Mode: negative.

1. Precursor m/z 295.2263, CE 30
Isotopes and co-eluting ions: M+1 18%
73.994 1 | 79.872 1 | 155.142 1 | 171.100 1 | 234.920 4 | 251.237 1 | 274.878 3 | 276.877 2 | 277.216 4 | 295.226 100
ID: Composition C18H31O3-; not identified further. Possibly formed in the source. Retention 1.0 min.

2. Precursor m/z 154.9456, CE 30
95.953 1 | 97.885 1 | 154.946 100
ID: Ion formula probably C7HCl2-. Possibly formed in the source. Retention 1.0 min.

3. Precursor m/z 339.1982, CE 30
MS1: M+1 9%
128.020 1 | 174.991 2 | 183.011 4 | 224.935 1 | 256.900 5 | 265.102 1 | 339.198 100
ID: Ion formula probably C19H31O3S-. A better scan would help confirm this. Retention 1.0 min.

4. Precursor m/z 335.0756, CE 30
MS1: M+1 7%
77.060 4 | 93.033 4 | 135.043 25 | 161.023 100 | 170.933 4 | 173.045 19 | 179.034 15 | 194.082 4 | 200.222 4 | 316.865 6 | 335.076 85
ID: Ranked ion formulas (unconfirmed): C10H16N4O7P- (score 0.83, explains 77%). Top candidate: [M-H]- of C10H17N4O7P. Retention 1.0 min.

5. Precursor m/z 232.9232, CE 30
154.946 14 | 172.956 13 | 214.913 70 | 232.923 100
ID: Likely inorganic or metal-containing ion. (p = 0.80). Retention 1.0 min.

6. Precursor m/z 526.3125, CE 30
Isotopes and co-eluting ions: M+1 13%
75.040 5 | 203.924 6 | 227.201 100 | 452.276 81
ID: Ion formula probably C24H49NO9P-. (p = 0.51). Retention 1.0 min.
Assigned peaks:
  227.201: C14H27O2-
  452.276: C21H43NO7P-

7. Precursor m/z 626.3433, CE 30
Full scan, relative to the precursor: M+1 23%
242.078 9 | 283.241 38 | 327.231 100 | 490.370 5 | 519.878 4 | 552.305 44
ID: A weak lead: LPC 22:6, C30H50NO7P, [M+CH3COO]-. (p = 0.52). Retention 0.9 min.
Assigned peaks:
  242.078: C7H17NO6P-
  283.241: C21H31-
  327.231: C22H31O2-
  552.305: C29H47NO7P-

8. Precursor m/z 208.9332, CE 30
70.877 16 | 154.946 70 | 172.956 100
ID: Composition C7H4Cl3O-; not identified further. A better scan would help confirm this. (p = 0.91). Retention 1.0 min.
Assigned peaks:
  172.956: C7H3Cl2O-

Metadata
Source: Homo sapiens
Mass spectrometer: Thermo Q Exactive Plus Orbitrap
This injection: material: jejunum lumen supernatant; time: time point 12; method: CSH, negative mode; factor: Time point 12
Study: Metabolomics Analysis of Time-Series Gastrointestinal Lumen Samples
